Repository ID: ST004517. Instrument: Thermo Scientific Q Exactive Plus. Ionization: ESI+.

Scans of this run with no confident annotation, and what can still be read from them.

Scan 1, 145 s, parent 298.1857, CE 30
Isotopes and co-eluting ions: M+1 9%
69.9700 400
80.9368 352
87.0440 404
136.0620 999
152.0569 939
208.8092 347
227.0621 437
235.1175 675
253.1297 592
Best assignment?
Tentative composition C12H28NO7+. The call may need more than this one scan. Some main peaks are unassigned, so the spectrum may be mixed.

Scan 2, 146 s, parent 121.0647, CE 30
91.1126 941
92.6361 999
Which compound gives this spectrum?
Tentative composition C8H9O+. Possibly formed in the source. Some main peaks are unassigned, so the spectrum may be mixed. The spectrum may be mixed.

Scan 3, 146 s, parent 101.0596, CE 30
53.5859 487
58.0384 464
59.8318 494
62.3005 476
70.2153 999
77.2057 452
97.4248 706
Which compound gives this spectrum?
Tentative composition C5H9O2+. This ion alone may not settle the call. Some main peaks are unassigned, so the spectrum may be mixed. The spectrum may be mixed.

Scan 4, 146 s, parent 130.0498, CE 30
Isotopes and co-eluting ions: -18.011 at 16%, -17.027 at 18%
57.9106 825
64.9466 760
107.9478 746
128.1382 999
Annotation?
Tentative composition C5H8NO3+. Some main peaks are unassigned, so the spectrum may be mixed.

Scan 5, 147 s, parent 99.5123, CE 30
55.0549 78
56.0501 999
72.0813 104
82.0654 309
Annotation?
Unassigned. The spectrum may be mixed.

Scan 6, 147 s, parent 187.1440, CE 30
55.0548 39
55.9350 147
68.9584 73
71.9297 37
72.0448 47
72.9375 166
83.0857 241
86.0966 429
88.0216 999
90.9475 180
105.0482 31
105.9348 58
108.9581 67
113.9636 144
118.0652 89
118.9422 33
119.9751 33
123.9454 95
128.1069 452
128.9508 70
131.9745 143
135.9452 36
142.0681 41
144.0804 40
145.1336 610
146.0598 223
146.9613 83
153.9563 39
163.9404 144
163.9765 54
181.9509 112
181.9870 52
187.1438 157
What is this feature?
Ion formula C9H19N2O2+; adduct and structure open. The spectrum may be mixed.

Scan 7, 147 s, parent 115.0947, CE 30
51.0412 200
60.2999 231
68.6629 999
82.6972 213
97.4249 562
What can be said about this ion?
Tentative composition C6H12NO+. What was isolated is the M+1 isotope of that ion. The spectrum may be mixed.

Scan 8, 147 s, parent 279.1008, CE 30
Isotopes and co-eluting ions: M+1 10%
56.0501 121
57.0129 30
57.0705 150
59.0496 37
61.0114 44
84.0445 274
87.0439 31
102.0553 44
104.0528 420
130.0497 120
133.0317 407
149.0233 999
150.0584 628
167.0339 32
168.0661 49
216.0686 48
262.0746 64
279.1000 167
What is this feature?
[M+H]+ of C10H18N2O5S, probably gamma-Glutamylmethionine, CSCCC(NC(=O)CCC(N)C(=O)O)C(=O)O.
Structure candidates for C10H18N2O5S [M+H]+, most likely first: 80% gamma-Glutamylmethionine, CSCCC(NC(=O)CCC(N)C(=O)O)C(=O)O | 20% none of these
Assigned peaks: m/z 279.1000 precursor | m/z 262.0746 C10H16NO5S+ (loss of NH3) | m/z 216.0686 C9H14NO3S+ (loss of CH5NO2) | m/z 168.0661 C8H10NO3+ | m/z 150.0584 C5H12NO2S+ from *NC(CCSC)C(=O)O | m/z 149.0233 C8H5O3+ | m/z 133.0317 C5H9O2S+ from *C(CCSC)C(=O)O | m/z 130.0497 C5H8NO3+ from *C(=O)CCC(N)C(=O)O | m/z 104.0528 C4H10NS+ | m/z 102.0553 C4H8NO2+ from *CCC(N)C(=O)O | m/z 84.0445 C4H6NO+ | m/z 61.0114 C2H5S+ | m/z 57.0705 C4H9+ | m/z 56.0501 C3H6N+
